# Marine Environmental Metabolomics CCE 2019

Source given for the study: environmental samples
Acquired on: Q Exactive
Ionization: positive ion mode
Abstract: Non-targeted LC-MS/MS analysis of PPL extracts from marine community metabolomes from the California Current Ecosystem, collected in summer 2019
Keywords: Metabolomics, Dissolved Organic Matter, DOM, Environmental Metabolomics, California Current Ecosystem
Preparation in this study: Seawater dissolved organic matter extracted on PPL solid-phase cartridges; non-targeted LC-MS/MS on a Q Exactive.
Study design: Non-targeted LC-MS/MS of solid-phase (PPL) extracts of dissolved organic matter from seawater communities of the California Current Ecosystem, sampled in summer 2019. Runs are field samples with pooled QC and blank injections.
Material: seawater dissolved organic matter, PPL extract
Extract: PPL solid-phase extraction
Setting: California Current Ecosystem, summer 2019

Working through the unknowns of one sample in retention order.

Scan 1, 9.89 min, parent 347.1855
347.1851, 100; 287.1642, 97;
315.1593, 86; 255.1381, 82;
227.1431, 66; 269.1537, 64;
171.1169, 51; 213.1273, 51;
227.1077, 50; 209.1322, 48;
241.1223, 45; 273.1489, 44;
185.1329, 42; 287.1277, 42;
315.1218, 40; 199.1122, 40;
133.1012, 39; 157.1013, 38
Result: The ion is C20H27O5+.
Peak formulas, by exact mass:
  133.1012: C10H13+
  157.1013: C12H13+
  171.1169: C13H15+
  185.1329: C14H17+
  199.1122: C14H15O+
  213.1273: C15H17O+
  227.1077: C15H15O2+
  227.1431: C16H19O+
  241.1223: C16H17O2+
  255.1381: C17H19O2+
  269.1537: C18H21O2+
  273.1489: C17H21O3+
  315.1593: C19H23O4+
  347.1851: precursor

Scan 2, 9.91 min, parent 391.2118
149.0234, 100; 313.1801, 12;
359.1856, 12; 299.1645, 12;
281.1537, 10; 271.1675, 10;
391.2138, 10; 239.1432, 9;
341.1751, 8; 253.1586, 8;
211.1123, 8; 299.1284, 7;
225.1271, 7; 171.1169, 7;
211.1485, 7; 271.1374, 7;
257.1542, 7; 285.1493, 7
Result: Ion C22H31O6+, likely [M+H]+ of C22H30O6; structure open.
Peak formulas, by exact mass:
  149.0234: C8H5O3+
  171.1169: C13H15+
  211.1123: C15H15O+
  211.1485: C16H19+
  239.1432: C17H19O+
  257.1542: C17H21O2+
  281.1537: C19H21O2+
  285.1493: C18H21O3+
  299.1645: C19H23O3+
  313.1801: C20H25O3+
  341.1751: C21H25O4+
  359.1856: C21H27O5+
  391.2138: precursor

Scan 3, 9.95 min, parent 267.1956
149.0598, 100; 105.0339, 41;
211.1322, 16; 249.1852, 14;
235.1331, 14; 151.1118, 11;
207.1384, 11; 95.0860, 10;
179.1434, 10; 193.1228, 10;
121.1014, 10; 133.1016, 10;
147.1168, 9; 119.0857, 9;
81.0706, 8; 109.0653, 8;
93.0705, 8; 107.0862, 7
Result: Ion C16H27O3+, likely [M+H]+ of C16H26O3; structure open.

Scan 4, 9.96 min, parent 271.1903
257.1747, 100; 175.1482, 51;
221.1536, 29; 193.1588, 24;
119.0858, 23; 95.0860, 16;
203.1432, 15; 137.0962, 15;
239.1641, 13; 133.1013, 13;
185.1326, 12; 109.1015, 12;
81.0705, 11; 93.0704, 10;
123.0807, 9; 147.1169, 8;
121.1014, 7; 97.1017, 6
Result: Tentatively the lipid FA 14:2;O2 methyl ester (C15H26O4, [M+H]+).
Peak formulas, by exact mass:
  81.0705: C6H9+
  93.0704: C7H9+
  95.0860: C7H11+
  97.1017: C7H13+
  109.1015: C8H13+
  119.0858: C9H11+
  121.1014: C9H13+
  123.0807: C8H11O+
  133.1013: C10H13+
  137.0962: C9H13O+
  147.1169: C11H15+
  175.1482: C13H19+
  185.1326: C14H17+
  193.1588: C13H21O+
  203.1432: C14H19O+
  221.1536: C14H21O2+
  257.1747: C14H25O4+

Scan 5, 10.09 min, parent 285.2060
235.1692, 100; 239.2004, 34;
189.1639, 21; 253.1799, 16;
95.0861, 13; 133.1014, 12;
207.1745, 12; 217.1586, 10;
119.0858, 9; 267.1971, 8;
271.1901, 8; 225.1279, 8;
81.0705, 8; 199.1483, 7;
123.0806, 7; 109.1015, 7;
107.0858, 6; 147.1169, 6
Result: Ion C16H29O4+, likely [M+H]+ of C16H28O4; structure open.
Peak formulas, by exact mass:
  81.0705: C6H9+
  95.0861: C7H11+
  107.0858: C8H11+
  109.1015: C8H13+
  119.0858: C9H11+
  123.0806: C8H11O+
  133.1014: C10H13+
  147.1169: C11H15+
  189.1639: C14H21+
  199.1483: C15H19+
  207.1745: C14H23O+
  217.1586: C15H21O+
  235.1692: C15H23O2+
  253.1799: C15H25O3+
  267.1971: C16H27O3+

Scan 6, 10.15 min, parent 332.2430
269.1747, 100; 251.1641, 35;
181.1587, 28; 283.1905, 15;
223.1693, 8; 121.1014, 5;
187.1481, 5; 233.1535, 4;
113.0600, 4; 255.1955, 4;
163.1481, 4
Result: Ion C17H34NO5+, likely [M+NH4]+ of C17H30O5; structure open.

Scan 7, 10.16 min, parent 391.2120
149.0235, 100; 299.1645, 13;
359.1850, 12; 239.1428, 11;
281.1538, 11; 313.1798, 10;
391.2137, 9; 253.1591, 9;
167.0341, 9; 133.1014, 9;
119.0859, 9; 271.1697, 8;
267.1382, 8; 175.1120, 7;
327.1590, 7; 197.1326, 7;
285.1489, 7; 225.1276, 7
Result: Ion C22H31O6+, likely [M+H]+ of C22H30O6; structure open.
Peak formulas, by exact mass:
  119.0859: C9H11+
  133.1014: C10H13+
  149.0235: C8H5O3+
  167.0341: C8H7O4+
  175.1120: C12H15O+
  197.1326: C15H17+
  225.1276: C16H17O+
  253.1591: C18H21O+
  271.1697: C18H23O2+
  281.1538: C19H21O2+
  285.1489: C18H21O3+
  299.1645: C19H23O3+
  391.2137: precursor

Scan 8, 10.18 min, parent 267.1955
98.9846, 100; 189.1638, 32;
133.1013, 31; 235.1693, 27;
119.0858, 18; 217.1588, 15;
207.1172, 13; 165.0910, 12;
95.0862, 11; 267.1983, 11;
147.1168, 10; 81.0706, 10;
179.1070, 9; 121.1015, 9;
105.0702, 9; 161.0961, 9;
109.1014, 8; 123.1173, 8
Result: The ion is C16H27O3+.
Peak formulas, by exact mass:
  81.0706: C6H9+
  95.0862: C7H11+
  105.0702: C8H9+
  109.1014: C8H13+
  119.0858: C9H11+
  121.1015: C9H13+
  123.1173: C9H15+
  133.1013: C10H13+
  147.1168: C11H15+
  165.0910: C10H13O2+
  179.1070: C11H15O2+
  189.1638: C14H21+
  217.1588: C15H21O+
  235.1693: C15H23O2+
  267.1983: precursor

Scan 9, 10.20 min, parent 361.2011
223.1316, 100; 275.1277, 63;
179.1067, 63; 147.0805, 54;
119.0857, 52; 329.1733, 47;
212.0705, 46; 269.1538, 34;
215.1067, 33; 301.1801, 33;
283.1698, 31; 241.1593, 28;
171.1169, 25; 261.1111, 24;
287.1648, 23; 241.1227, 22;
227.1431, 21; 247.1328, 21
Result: Mass differences fit C2H4O2 to 301.1801. Small ions: 171.1169 C13H15+, 119.0857 C9H11+. Formula: undetermined. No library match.

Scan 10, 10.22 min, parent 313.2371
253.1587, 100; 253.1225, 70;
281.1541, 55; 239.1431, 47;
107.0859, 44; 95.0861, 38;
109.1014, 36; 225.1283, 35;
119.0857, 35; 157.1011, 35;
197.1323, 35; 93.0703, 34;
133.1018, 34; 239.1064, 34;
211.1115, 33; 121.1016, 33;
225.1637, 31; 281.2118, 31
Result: Ion C18H33O4+, likely [M+H]+ of C18H32O4; structure open.
Peak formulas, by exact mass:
  93.0703: C7H9+
  95.0861: C7H11+
  107.0859: C8H11+
  109.1014: C8H13+
  119.0857: C9H11+
  121.1016: C9H13+
  133.1018: C10H13+
  157.1011: C12H13+
  197.1323: C15H17+
  225.1637: C17H21+
  281.2118: C17H29O3+

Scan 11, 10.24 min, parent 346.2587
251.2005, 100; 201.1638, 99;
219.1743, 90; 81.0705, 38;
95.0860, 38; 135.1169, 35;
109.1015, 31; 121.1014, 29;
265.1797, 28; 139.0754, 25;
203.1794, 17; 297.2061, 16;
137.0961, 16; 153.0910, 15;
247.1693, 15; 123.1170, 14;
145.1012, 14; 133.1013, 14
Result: Ion C18H36NO5+, likely [M+NH4]+ of C18H32O5; structure open.
Peak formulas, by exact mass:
  81.0705: C6H9+
  95.0860: C7H11+
  109.1015: C8H13+
  121.1014: C9H13+
  123.1170: C9H15+
  133.1013: C10H13+
  135.1169: C10H15+
  137.0961: C9H13O+
  139.0754: C8H11O2+
  145.1012: C11H13+
  153.0910: C9H13O2+
  201.1638: C15H21+
  203.1794: C15H23+
  219.1743: C15H23O+
  247.1693: C16H23O2+
  297.2061: C17H29O4+

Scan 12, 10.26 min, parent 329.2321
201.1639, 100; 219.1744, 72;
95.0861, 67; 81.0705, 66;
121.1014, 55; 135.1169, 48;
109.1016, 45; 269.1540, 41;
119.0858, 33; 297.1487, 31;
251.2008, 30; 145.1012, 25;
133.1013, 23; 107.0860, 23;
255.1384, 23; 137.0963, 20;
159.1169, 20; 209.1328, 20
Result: Ion C18H33O5+, likely [M+H]+ of C18H32O5; structure open.
Peak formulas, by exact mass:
  81.0705: C6H9+
  95.0861: C7H11+
  107.0860: C8H11+
  109.1016: C8H13+
  119.0858: C9H11+
  121.1014: C9H13+
  133.1013: C10H13+
  135.1169: C10H15+
  137.0963: C9H13O+
  145.1012: C11H13+
  159.1169: C12H15+
  201.1639: C15H21+
  219.1744: C15H23O+
  251.2008: C16H27O2+

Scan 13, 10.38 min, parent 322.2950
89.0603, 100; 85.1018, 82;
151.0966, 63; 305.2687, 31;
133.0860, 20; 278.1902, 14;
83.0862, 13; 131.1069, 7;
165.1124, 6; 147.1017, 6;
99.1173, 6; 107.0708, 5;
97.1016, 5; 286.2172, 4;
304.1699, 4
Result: Tentatively 2-[2-(2-undecoxyethoxy)ethoxy]ethanol, CCCCCCCCCCCOCCOCCOCCO or a related isomer (C17H36O4, [M+NH4]+). Likely class: Organooxygen compounds.
Possible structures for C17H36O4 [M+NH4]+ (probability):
  2-[2-(2-undecoxyethoxy)ethoxy]ethanol, CCCCCCCCCCCOCCOCCOCCO (67%)
  2-[2-[2-(9-methyldecoxy)ethoxy]ethoxy]ethanol, CC(C)CCCCCCCCOCCOCCOCCO (7%)
  something else (26%)
Peak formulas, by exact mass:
  83.0862: C6H11+
  85.1018: C6H13+
  97.1016: C7H13+
  99.1173: C7H15+
  107.0708: C4H11O3+
  131.1069: C7H15O2+
  147.1017: C7H15O3+
  151.0966: C6H15O4+
  165.1124: C7H17O4+
  305.2687: C17H37O4+

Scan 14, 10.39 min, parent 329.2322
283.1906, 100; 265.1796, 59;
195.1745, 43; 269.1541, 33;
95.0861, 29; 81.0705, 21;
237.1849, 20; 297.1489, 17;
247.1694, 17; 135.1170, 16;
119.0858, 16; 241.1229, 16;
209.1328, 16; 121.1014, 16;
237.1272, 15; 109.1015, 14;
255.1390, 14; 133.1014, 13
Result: Ion C18H33O5+, likely [M+H]+ of C18H32O5; structure open.
Peak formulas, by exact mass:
  81.0705: C6H9+
  95.0861: C7H11+
  109.1015: C8H13+
  119.0858: C9H11+
  121.1014: C9H13+
  133.1014: C10H13+
  135.1170: C10H15+
  195.1745: C13H23O+
  237.1849: C15H25O2+
  247.1694: C16H23O2+
  283.1906: C16H27O4+

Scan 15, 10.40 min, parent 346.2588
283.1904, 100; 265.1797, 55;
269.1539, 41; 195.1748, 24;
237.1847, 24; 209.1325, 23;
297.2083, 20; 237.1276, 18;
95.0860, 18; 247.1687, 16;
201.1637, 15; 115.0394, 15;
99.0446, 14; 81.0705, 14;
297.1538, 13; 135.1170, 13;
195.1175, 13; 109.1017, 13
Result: Ion C18H36NO5+, likely [M+NH4]+ of C18H32O5; structure open.
Peak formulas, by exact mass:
  81.0705: C6H9+
  95.0860: C7H11+
  99.0446: C5H7O2+
  109.1017: C8H13+
  115.0394: C5H7O3+
  135.1170: C10H15+
  195.1748: C13H23O+
  201.1637: C15H21+
  283.1904: C16H27O4+

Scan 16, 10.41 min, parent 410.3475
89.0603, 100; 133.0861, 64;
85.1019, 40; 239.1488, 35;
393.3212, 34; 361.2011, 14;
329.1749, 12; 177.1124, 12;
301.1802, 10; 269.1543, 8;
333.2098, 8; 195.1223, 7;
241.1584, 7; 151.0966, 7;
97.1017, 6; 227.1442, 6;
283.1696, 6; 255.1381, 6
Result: Tentatively 2-[2-[2-[2-(2-undecoxyethoxy)ethoxy]ethoxy]ethoxy]ethanol, CCCCCCCCCCCOCCOCCOCCOCCOCCO or a related isomer (C21H44O6, [M+NH4]+).
Possible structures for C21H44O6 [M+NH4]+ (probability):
  2-[2-[2-[2-(2-undecoxyethoxy)ethoxy]ethoxy]ethoxy]ethanol, CCCCCCCCCCCOCCOCCOCCOCCOCCO (51%)
  CC(C)CCCCCCCCOCCOCCOCCOCCOCCO (3%)
  something else (46%)
Peak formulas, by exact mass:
  85.1019: C6H13+
  97.1017: C7H13+
  151.0966: C6H15O4+
  393.3212: C21H45O6+

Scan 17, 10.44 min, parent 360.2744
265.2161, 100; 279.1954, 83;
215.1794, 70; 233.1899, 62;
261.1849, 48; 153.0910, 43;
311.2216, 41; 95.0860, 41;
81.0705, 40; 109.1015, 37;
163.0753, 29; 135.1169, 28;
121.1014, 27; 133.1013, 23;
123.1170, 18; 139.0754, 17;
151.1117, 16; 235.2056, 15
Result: Ion C19H38NO5+, likely [M+NH4]+ of C19H34O5; structure open.
Peak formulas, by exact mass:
  81.0705: C6H9+
  95.0860: C7H11+
  109.1015: C8H13+
  121.1014: C9H13+
  123.1170: C9H15+
  133.1013: C10H13+
  135.1169: C10H15+
  139.0754: C8H11O2+
  151.1117: C10H15O+
  153.0910: C9H13O2+
  163.0753: C10H11O2+
  215.1794: C16H23+
  233.1899: C16H25O+
  235.2056: C16H27O+
  261.1849: C17H25O2+

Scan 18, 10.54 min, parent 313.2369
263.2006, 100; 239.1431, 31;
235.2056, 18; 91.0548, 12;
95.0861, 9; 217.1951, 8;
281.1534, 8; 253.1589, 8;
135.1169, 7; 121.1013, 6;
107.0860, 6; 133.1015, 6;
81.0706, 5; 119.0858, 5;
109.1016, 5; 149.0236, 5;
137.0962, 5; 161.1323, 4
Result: Tentatively the lipid FA 17:2;O2 methyl ester (C18H32O4, [M+H]+).
Peak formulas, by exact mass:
  81.0706: C6H9+
  91.0548: C7H7+
  95.0861: C7H11+
  107.0860: C8H11+
  109.1016: C8H13+
  119.0858: C9H11+
  121.1013: C9H13+
  133.1015: C10H13+
  135.1169: C10H15+
  137.0962: C9H13O+
  161.1323: C12H17+
  217.1951: C16H25+
  235.2056: C16H27O+
  263.2006: C17H27O2+

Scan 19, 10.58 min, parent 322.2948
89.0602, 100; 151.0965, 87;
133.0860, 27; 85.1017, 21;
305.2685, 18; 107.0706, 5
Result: Tentatively 2-[2-(2-undecoxyethoxy)ethoxy]ethanol, CCCCCCCCCCCOCCOCCOCCO or a related isomer (C17H36O4, [M+NH4]+).
Possible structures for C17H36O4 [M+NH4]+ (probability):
  2-[2-(2-undecoxyethoxy)ethoxy]ethanol, CCCCCCCCCCCOCCOCCOCCO (69%)
  2-[2-[2-(9-methyldecoxy)ethoxy]ethoxy]ethanol, CC(C)CCCCCCCCOCCOCCOCCO (7%)
  something else (24%)
Peak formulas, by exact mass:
  85.1017: C6H13+
  107.0706: C4H11O3+
  151.0965: C6H15O4+

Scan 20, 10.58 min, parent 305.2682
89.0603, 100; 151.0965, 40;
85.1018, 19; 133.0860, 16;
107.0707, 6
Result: Likely 2-[2-(2-undecoxyethoxy)ethoxy]ethanol, CCCCCCCCCCCOCCOCCOCCO or a close isomer (C17H36O4, [M+H]+).
Possible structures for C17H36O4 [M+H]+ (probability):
  2-[2-(2-undecoxyethoxy)ethoxy]ethanol, CCCCCCCCCCCOCCOCCOCCO (71%)
  2-[2-[2-(8-methyldecoxy)ethoxy]ethoxy]ethanol, CCC(C)CCCCCCCOCCOCCOCCO (3%)
  something else (26%)
Peak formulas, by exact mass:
  85.1018: C6H13+
  107.0707: C4H11O3+
  151.0965: C6H15O4+

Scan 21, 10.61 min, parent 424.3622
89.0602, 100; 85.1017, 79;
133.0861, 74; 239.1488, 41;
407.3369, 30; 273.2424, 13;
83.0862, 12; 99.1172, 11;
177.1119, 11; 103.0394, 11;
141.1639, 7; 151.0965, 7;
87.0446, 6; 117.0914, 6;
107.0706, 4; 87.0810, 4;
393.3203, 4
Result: Likely Laureth-5, CCCCCCCCCCCCOCCOCCOCCOCCOCCO or a close isomer (C22H46O6, [M+NH4]+).
Possible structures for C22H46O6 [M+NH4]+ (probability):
  Laureth-5, CCCCCCCCCCCCOCCOCCOCCOCCOCCO (79%)
  something else (21%)
Peak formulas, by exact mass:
  83.0862: C6H11+
  85.1017: C6H13+
  87.0446: C4H7O2+
  87.0810: C5H11O+
  99.1172: C7H15+
  103.0394: C4H7O3+
  107.0706: C4H11O3+
  117.0914: C6H13O2+
  141.1639: C10H21+
  151.0965: C6H15O4+
  239.1488: C10H23O6+
  407.3369: C22H47O6+

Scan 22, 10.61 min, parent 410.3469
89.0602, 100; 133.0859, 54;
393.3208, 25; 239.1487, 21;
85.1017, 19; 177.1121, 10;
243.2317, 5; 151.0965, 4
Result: Tentatively 2-[2-[2-[2-(2-undecoxyethoxy)ethoxy]ethoxy]ethoxy]ethanol, CCCCCCCCCCCOCCOCCOCCOCCOCCO or a related isomer (C21H44O6, [M+NH4]+).
Possible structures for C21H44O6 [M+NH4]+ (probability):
  2-[2-[2-[2-(2-undecoxyethoxy)ethoxy]ethoxy]ethoxy]ethanol, CCCCCCCCCCCOCCOCCOCCOCCOCCO (66%)
  CC(C)CCCCCCCCOCCOCCOCCOCCOCCO (5%)
  something else (29%)
Peak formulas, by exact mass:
  85.1017: C6H13+
  151.0965: C6H15O4+

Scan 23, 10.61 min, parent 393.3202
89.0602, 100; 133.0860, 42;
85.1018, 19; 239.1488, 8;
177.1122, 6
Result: Tentatively 2-[2-[2-[2-(2-undecoxyethoxy)ethoxy]ethoxy]ethoxy]ethanol, CCCCCCCCCCCOCCOCCOCCOCCOCCO or a related isomer (C21H44O6, [M+H]+).
Possible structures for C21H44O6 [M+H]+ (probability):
  2-[2-[2-[2-(2-undecoxyethoxy)ethoxy]ethoxy]ethoxy]ethanol, CCCCCCCCCCCOCCOCCOCCOCCOCCO (52%)
  CCCCCCCCC(C)COCCOCCOCCOCCOCCO (4%)
  CCCCCCCC(C)CCOCCOCCOCCOCCOCCO (3%)
  CCCCCCC(C)CCCOCCOCCOCCOCCOCCO (3%)
  something else (38%)
Peak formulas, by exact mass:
  85.1018: C6H13+

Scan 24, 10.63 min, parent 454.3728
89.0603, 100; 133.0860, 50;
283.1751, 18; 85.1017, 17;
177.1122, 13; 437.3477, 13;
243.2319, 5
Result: Tentatively CCCCCCCCCCCOCCOCCOCCOCCOCCOCCO or a related isomer (C23H48O7, [M+NH4]+).
Possible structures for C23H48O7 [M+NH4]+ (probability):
  CCCCCCCCCCCOCCOCCOCCOCCOCCOCCO (66%)
  something else (34%)
Peak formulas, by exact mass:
  85.1017: C6H13+
  89.0603: C4H9O2+
  133.0860: C6H13O3+
  177.1122: C8H17O4+
  243.2319: C15H31O2+
  437.3477: C23H49O7+

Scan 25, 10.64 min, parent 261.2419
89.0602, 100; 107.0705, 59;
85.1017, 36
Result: Likely 2-(2-undecoxyethoxy)ethanol, CCCCCCCCCCCOCCOCCO or a close isomer (C15H32O3, [M+H]+). Likely class: Organooxygen compounds.
Possible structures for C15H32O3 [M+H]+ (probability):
  2-(2-undecoxyethoxy)ethanol, CCCCCCCCCCCOCCOCCO (72%)
  something else (28%)
Peak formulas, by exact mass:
  85.1017: C6H13+
  107.0705: C4H11O3+
